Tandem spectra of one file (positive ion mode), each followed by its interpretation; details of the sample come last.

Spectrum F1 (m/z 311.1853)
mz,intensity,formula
57.0704,12,C4H9+
83.0931,2,
111.0441,6,C6H7O2+
123.0416,4,
153.0554,12,C8H9O3+ (C9H18O2 lost)
181.0492,5,C9H9O4+ (C8H18O lost)
191.1064,5,C12H15O2+ (C5H12O3 lost)
209.1174,100,C12H17O3+ (C5H10O2 lost)
233.1382,3,
236.9523,2,
237.1125,75,C13H17O4+ (C4H10O lost)
255.1228,10,C13H19O5+ (C4H8 lost)
293.1760,4,
311.1847,7,precursor
Likely formula C17H26O5 ([M+H]+, ion C17H27O5+). It comes off at 259 s.

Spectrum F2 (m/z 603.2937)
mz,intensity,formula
67.0546,12,C5H7+
81.0700,15,C6H9+
89.0599,7,C4H9O2+
91.0542,14,C7H7+
93.0697,15,C7H9+
95.0857,12,C7H11+
98.9844,40,H4O4P+
105.0702,22,C8H9+
107.0857,13,C8H11+
109.0285,7,C6H5O2+
109.1014,8,C8H13+
117.0701,8,C9H9+
119.0856,21,C9H11+
121.1010,14,C9H13+
131.0856,13,C10H11+
133.1013,28,C10H13+
135.1171,11,C10H15+
145.1012,10,C11H13+
147.1167,15,C11H15+
155.0106,100,C3H8O5P+
157.1014,9,C12H13+
161.1325,8,C12H17+
171.1176,14,C13H15+
175.1484,10,C13H19+
177.1642,7,C13H21+
185.1321,15,C14H17+
187.1489,7,C14H19+
189.1644,18,C14H21+
199.1487,10,C15H19+
203.1796,19,C15H23+
213.1642,6,C16H21+
245.2269,9,C18H29+
259.2425,7,C19H31+
269.2265,62,C20H29+
287.2372,59,C20H31O+
361.2736,22,C23H37O3+
Tentative composition C29H48O11P+. It comes off at 295 s.

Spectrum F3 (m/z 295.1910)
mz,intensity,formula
55.0549,6,C4H7+
57.0705,36,C4H9+
73.0286,5,C3H5O2+
79.0410,5,
83.0857,17,C6H11+
85.0287,92,C4H5O2+
90.9770,7,
95.0856,7,C7H11+
101.0237,35,C4H5O3+ (C13H22O lost)
107.8848,5,
109.1009,6,C8H13+ (C9H14O4 lost)
121.1012,12,C9H13+ (C8H14O4 lost)
123.0414,7,
133.1012,9,C10H13+ (C7H14O4 lost)
139.1116,26,C9H15O+ (C8H12O3 lost)
149.1324,7,C11H17+ (C6H10O4 lost)
157.0287,6,
161.0959,11,C11H13O+ (C6H14O3 lost)
165.0551,9,C9H9O3+ (C8H18O lost)
175.1121,31,C12H15O+ (C5H12O3 lost)
179.1062,12,C11H15O2+ (C6H12O2 lost)
193.1221,31,C12H17O2+ (C5H10O2 lost)
203.1064,9,
205.2225,6,
221.1178,100,C13H17O3+ (C4H10O lost)
237.1102,10,
239.1288,26,C13H19O4+ (C4H8 lost)
249.1856,6,C16H25O2+ (CH2O2 lost)
295.1904,30,precursor
Likely formula C17H26O4 ([M+H]+, ion C17H27O4+). It comes off at 271 s.

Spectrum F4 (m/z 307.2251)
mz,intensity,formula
60.8854,5,
73.9660,7,
76.0035,6,
86.9169,7,
90.9767,13,
111.1341,7,
169.1891,7,
195.9358,7,
203.9694,6,
249.1836,95,C14H26NaO2+ (C3H6O lost)
307.2237,100,precursor
Tentative composition C17H32NaO3+. This scan alone may not settle the call. It comes off at 271 s.
Ranked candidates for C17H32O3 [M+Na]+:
2-tetradecyloxirane-2-carboxylic acid, CCCCCCCCCCCCCCC1(C(=O)O)CO1 (17%)
not listed (83%)

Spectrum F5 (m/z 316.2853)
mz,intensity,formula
70.0656,15,C4H8N+
88.0759,100,C4H10NO+
106.0864,22,C4H12NO2+
255.2321,46,C16H31O2+ (C2H7NO lost)
316.2852,21,precursor
Likely N,N-bis(2-hydroxyethyl)tetradecanamide, CCCCCCCCCCCCCC(=O)N(CCO)CCO or a close isomer (C18H37NO3, [M+H]+). Likely class: Fatty Acyls. It comes off at 283 s.
Ranked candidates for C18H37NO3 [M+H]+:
N,N-bis(2-hydroxyethyl)tetradecanamide, CCCCCCCCCCCCCC(=O)N(CCO)CCO (71%)
not listed (29%)

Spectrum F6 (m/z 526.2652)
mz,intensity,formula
73.0288,2,
85.0286,12,C4H5O2+
95.0127,3,
103.0391,2,
113.0236,8,C5H5O3+
123.1165,2,
131.0339,4,C5H7O4+
141.0184,46,C6H5O4+
149.0602,5,C9H9O2+
159.0288,6,C6H7O5+
163.0756,5,C10H11O2+
165.0914,7,C10H13O2+
191.1069,48,C12H15O2+
205.1227,54,C13H17O2+
217.1228,10,C14H17O2+
231.1374,2,
245.1540,23,C16H21O2+
285.1851,4,
287.2010,100,C19H27O2+
288.2043,5,
367.1399,2,
463.2327,19,C25H35O8+ (CH5NO2 lost)
464.2364,2,
Likely formula C26H36O10 ([M+NH4]+, ion C26H40NO10+). Likely class: Prenol lipids. It comes off at 259 s.

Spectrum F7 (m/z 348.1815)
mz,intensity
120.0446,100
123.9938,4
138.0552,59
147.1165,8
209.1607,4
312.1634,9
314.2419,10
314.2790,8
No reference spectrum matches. Candidate ion formulas, none certain: C19H26NO5+ (score 0.33, explains 53%). Fragments with one fitting formula: 138.0552 C7H8NO2+. It comes off at 284 s.

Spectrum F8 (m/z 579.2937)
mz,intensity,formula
55.0547,7,C4H7+
57.0340,4,
67.0548,18,C5H7+
69.0703,9,C5H9+
71.0858,3,
79.0548,5,C6H7+
81.0337,7,C5H5O+
81.0702,36,C6H9+
83.0856,11,C6H11+
91.0541,3,
93.0699,9,C7H9+
95.0856,30,C7H11+
97.1012,7,C7H13+
98.9843,42,H4O4P+
105.0702,4,C8H9+
107.0857,9,C8H11+
109.0287,9,C6H5O2+
109.1012,16,C8H13+
119.0858,3,
121.1016,11,C9H13+
123.1170,8,C9H15+
133.1013,8,C10H13+
135.1168,6,C10H15+
137.1329,5,C10H17+
147.1173,5,C11H15+
149.1326,5,C11H17+
151.1481,5,C11H19+
155.0106,100,C3H8O5P+
161.1325,8,C12H17+
163.1481,6,C12H19+
175.1488,5,C13H19+
243.0271,3,
245.2268,13,C18H29+
263.2384,22,
317.0636,5,C9H18O10P+
337.2738,47,C21H37O3+
Tentative composition C27H48O11P+. Likely class: Glycerophospholipids. It comes off at 293 s.

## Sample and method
Species: Homo sapiens
MS platform: Q Exactive
Study design: Untargeted LC-MS/MS profiling of plasma from patients with osteoarthritis. The runs are individual patient samples together with pooled QC and blanks, with no comparison groups.
Clinical group: osteoarthritis
Material: plasma
Study: 05122022 Osteoarthritis plasma
